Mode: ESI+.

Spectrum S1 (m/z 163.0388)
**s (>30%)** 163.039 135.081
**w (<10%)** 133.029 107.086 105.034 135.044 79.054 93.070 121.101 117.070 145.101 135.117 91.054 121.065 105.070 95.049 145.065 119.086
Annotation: Ion formula C9H7O3+; adduct and structure open. tR 16.5 min.

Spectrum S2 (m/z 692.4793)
**s (>30%)** 89.060 [C4H9O2+] 133.086 [C6H13O3+] 59.049 [C3H7O+]
**m (10-30%)** 103.076 [C5H11O2+] 147.102 [C7H15O3+] 87.044 [C4H7O2+]
**w (<10%)** 101.060 [C5H9O2+] 177.112 73.029 191.128 129.091 85.065 87.081 131.070 107.071 117.091 121.086 161.117
Annotation: Ion formula probably C32H70NO14+. Likely class: Organooxygen compounds. Estimated probability 0.67. tR 16.5 min.
Ranked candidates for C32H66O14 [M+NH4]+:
CC(CO)OCC(C)OCC(C)OCC(C)OCC(C)OCC(C)OCCOCCOCCOCCOCCOCCOCCO (in silico) 0.10
none of these 0.90

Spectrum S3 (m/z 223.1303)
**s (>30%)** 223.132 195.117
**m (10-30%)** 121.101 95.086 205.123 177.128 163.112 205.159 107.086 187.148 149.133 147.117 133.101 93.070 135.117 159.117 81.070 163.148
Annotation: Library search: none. No confident formula. By mass alone: 95.086 C7H11+, 81.070 C6H9+. tR 16.3 min.

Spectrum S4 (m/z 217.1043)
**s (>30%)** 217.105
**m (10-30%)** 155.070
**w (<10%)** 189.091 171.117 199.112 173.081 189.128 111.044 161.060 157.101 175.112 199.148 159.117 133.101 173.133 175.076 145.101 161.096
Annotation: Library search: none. No confident formula. By mass alone: 171.117 C13H15+, 159.117 C12H15+, 157.101 C12H13+, 145.101 C11H13+, 133.101 C10H13+. tR 16.5 min.

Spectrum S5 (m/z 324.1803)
**s (>30%)** 224.126 194.115 324.184 [C17H26NO5+ (precursor)] 289.180
**m (10-30%)** 307.191 210.110 111.081 [C7H11O+] 149.096 [C10H13O+] 261.185 264.123 [C14H18NO4+ (loss of C3H8O)] 137.096 [C9H13O+] 271.170 109.102 [C8H13+] 306.205 170.118 [C9H16NO2+] 123.081 [C8H11O+] 95.086 [C7H11+] 107.086 [C8H11+]
Annotation: Ion formula probably C17H26NO5+. A better scan would help confirm this. Estimated probability 0.65. tR 16.2 min.

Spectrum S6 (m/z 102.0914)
**s (>30%)** 102.091 [C5H12NO+ (precursor)] 74.024 74.060 [C3H8NO+ (loss of C2H4)]
**m (10-30%)** 74.096 [C4H12N+ (loss of CO)] 58.065 [C3H8N+ (loss of C2H4O)] 56.050 [C3H6N+ (loss of C2H6O)] 84.045
**w (<10%)** 85.028 57.070 [C4H9+ (loss of CH3NO)] 72.081 [C4H10N+ (loss of CH2O)] 88.039 84.081
Annotation: Ion formula C5H12NO+; adduct and structure open. Estimated probability 1.00. tR 16.4 min.

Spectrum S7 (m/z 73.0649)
**s (>30%)** 55.055 [C4H7+ (loss of H2O)] 73.065 [C4H9O+ (precursor)]
**w (<10%)** 58.042 53.039 53.002
Annotation: Ion C4H9O+, likely [M+H]+ of C4H8O; structure open. Likely class: Organooxygen compounds. Estimated probability 0.95. tR 16.2 min.
Ranked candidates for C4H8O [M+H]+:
Butanone, CCC(C)=O 0.47
2-methylpropanal, CC(C)C=O 0.11
none of these 0.42

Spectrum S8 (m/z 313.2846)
**s (>30%)** 157.134 [C8H17N2O+] 140.107 [C8H14NO+]
**w (<10%)** 95.086 97.101 123.080
Annotation: Ion formula probably C18H37N2O2+. Estimated probability 0.59. tR 16.3 min.

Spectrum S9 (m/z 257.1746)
**s (>30%)** 161.133 [C12H17+ (loss of C2H8O4)] 243.159 [C13H23O4+ (loss of CH2)] 179.143 [C12H19O+ (loss of C2H6O3)] 207.138 [C13H19O2+ (loss of CH6O2)] 189.128 [C13H17O+ (loss of CH8O3)] 171.117 [C13H15+ (loss of CH10O4)]
**m (10-30%)** 119.086 [C9H11+] 95.086 [C7H11+] 211.112 239.107 229.123 211.148 81.070 [C6H9+] 183.117 169.101 [C13H13+ (loss of CH12O4)] 197.097 239.180 137.133 [C10H17+]
Annotation: Tentatively the lipid FA 13:2;O2 methyl ester (C14H24O4, [M+H]+). Estimated probability 0.52. tR 16.4 min.

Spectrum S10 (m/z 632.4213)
**s (>30%)** 89.060 [C4H9O2+] 87.044 [C4H7O2+] 133.086 [C6H13O3+]
**m (10-30%)** 59.049 [C3H7O+] 113.060 [C6H9O2+] 127.076 [C7H11O2+] 131.070 [C6H11O3+] 101.060 [C5H9O2+] 85.065 [C5H9O+] 73.029 [C3H5O2+]
**w (<10%)** 103.076 [C5H11O2+] 129.091 [C7H13O2+] 177.112 [C8H17O4+] 347.207 [C17H31O7+] 117.091 [C6H13O2+] 173.117 [C9H17O3+] 175.097 [C8H15O4+] 147.102 [C7H15O3+]
Annotation: Ion C29H62NO13+, likely [M+NH4]+ of C29H58O13; structure open. Estimated probability 0.89. tR 16.4 min.
Ranked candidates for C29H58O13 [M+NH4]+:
C=CCOCCOCCOCCOCCOCCOCCOCCOCCOCCOCCOCCOCCOCC 0.23
none of these 0.77

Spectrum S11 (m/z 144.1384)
**s (>30%)** 144.138 [C8H18NO+ (precursor)]
**m (10-30%)** 88.076 [C4H10NO+ (loss of C4H8)] 57.070 [C4H9+ (loss of C4H9NO)]
**w (<10%)** 74.060 [C3H8NO+ (loss of C5H10)] 102.092 [C5H12NO+ (loss of C3H6)] 71.049 100.076 83.086 71.086 69.070 55.055 86.060 116.107 129.065
Annotation: Ion C8H18NO+, likely [M+H]+ of C8H17NO; structure open. A better scan would help confirm this. Estimated probability 0.84. tR 16.4 min.
Ranked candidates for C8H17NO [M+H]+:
Octanamide, CCCCCCCC(N)=O 0.39
none of these 0.61

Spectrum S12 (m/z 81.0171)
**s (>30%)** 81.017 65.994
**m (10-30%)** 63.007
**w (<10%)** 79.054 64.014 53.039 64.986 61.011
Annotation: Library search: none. No confident formula. Mass differences fit H2O to 63.007. tR 16.2 min.

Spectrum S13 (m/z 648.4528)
**s (>30%)** 89.060 [C4H9O2+] 59.049 [C3H7O+] 133.086 [C6H13O3+] 103.076 [C5H11O2+]
**m (10-30%)** 147.102 [C7H15O3+] 87.044 [C4H7O2+] 101.060 [C5H9O2+]
**w (<10%)** 191.128 [C9H19O4+] 73.029 129.091 87.081 177.112 85.065 117.091 73.065 131.071 57.034 161.117
Annotation: Ion C30H66NO13+, likely [M+NH4]+ of C30H62O13; structure open. Likely class: Organooxygen compounds. Estimated probability 0.86. tR 16.4 min.

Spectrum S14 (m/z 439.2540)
**s (>30%)** 59.049 [C3H7O+] 131.070 [C6H11O3+] 140.107
**m (10-30%)** 103.076 [C5H11O2+] 367.170 87.044 [C4H7O2+] 117.055 [C5H9O3+]
**w (<10%)** 115.075 [C6H11O2+] 89.060 [C4H9O2+] 101.060 [C5H9O2+] 117.091 85.065 391.164 57.034 133.086 373.154 116.079 127.076
Annotation: Ion C20H39O10+, likely [M+H]+ of C20H38O10; structure open. This ion alone may not settle the call. Estimated probability 0.76. tR 16.3 min.

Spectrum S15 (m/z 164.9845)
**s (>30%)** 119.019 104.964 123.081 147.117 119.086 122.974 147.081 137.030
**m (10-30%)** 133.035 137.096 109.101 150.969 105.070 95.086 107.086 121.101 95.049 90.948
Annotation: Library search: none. No confident formula. Mass differences fit C2H2O to 122.974, C2H4O2 to 104.964. tR 16.4 min.

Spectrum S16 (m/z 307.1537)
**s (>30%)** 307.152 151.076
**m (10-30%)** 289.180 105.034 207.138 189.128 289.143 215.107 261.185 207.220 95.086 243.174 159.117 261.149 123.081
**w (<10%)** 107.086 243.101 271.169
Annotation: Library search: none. No confident formula. Mass differences fit H2O to 289.143, CH2O2 to 261.149. By mass alone: 159.117 C12H15+, 107.086 C8H11+, 95.086 C7H11+. tR 16.4 min.

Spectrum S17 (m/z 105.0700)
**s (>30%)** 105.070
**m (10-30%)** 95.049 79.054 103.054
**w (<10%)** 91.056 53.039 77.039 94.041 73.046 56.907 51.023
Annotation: Ion formula C8H9+; adduct and structure open. tR 16.4 min.

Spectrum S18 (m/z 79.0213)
**s (>30%)** 79.021 [C2H7OS+ (precursor)] 63.998
**m (10-30%)** 61.011 [C2H5S+ (loss of H2O)]
**w (<10%)** 62.019 62.990
Annotation: Dimethyl sulfoxide, C[S+](C)[O-]; C2H6OS, [M+H]+. No standard was run. Estimated probability 0.90. tR 16.4 min.
Ranked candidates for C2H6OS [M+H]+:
Dimethyl sulfoxide, C[S+](C)[O-] 0.90
none of these 0.10

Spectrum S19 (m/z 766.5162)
**s (>30%)** 89.060 [C4H9O2+] 133.086 [C6H13O3+] 87.044 [C4H7O2+]
**m (10-30%)** 59.049 [C3H7O+]
**w (<10%)** 131.070 [C6H11O3+] 177.112 [C8H17O4+] 117.091 [C6H13O2+] 73.065 175.097 129.091 73.028 85.065 107.070 57.034 121.086 113.060
Annotation: Ion C35H76NO16+, likely [M+NH4]+ of C35H72O16; structure open. Likely class: Organooxygen compounds. Estimated probability 0.86. tR 16.3 min.

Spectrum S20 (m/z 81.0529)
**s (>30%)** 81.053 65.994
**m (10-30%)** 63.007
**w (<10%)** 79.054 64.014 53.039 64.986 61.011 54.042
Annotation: Ion formula probably C5H6N+. What was isolated is the M+1 isotope of that ion. tR 16.4 min.

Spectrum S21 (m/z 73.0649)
**s (>30%)** 55.055 [C4H7+ (loss of H2O)] 73.065 [C4H9O+ (precursor)]
**w (<10%)** 58.042 53.039 53.002
Annotation: Ion C4H9O+, likely [M+H]+ of C4H8O; structure open. Likely class: Organooxygen compounds. Estimated probability 0.95. tR 16.4 min.
Ranked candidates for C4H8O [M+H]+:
Butanone, CCC(C)=O 0.29
2-methylpropanal, CC(C)C=O 0.11
none of these 0.60

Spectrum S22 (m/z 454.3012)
**s (>30%)** 131.070 [C6H11O3+] 59.049 [C3H7O+]
**m (10-30%)** 103.076 [C5H11O2+] 115.076 [C6H11O2+]
**w (<10%)** 117.091 [C6H13O2+] 73.028 454.306 [C21H44NO9+ (precursor)] 189.112 57.034 97.065 85.065 369.254 99.081 101.060 98.060
Annotation: Ion formula probably C21H44NO9+. Estimated probability 0.64. tR 16.4 min.

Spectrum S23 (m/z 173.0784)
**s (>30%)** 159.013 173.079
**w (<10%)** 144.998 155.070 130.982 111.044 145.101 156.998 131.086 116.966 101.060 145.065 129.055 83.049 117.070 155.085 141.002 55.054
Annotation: Ion formula probably C6H14NaO4+. This ion alone may not settle the call. tR 16.4 min.

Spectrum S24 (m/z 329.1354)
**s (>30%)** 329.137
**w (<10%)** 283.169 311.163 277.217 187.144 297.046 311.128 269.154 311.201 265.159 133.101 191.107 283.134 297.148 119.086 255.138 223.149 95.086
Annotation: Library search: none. No confident formula. By mass alone: 133.101 C10H13+, 119.086 C9H11+, 95.086 C7H11+. tR 16.2 min.

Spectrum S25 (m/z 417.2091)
**s (>30%)** 345.188 [C15H30NaO7+ (loss of C3H4O2)] 417.210 [C18H34NaO9+ (precursor)]
**w (<10%)** 273.167 [C12H26NaO5+] 371.203
Annotation: Ion C18H34NaO9+, likely [M+Na]+ of C18H34O9; structure open. Estimated probability 0.88. tR 16.2 min.
Ranked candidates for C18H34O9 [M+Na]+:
C=CCOCCOCCOCCOCCOCCOCCOCCC(=O)O 0.18
none of these 0.82

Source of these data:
MS platform: Q Exactive HF
Study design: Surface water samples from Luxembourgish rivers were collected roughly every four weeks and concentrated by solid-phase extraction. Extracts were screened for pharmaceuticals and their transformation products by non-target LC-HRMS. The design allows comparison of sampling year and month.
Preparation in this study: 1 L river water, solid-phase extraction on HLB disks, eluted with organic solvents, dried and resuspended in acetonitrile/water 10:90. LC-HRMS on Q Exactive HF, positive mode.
Method: LC-HRMS Q Exactive HF, positive mode
Material: river surface water
Extract: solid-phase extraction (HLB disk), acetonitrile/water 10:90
Setting: river, Luxembourg monitoring
Title: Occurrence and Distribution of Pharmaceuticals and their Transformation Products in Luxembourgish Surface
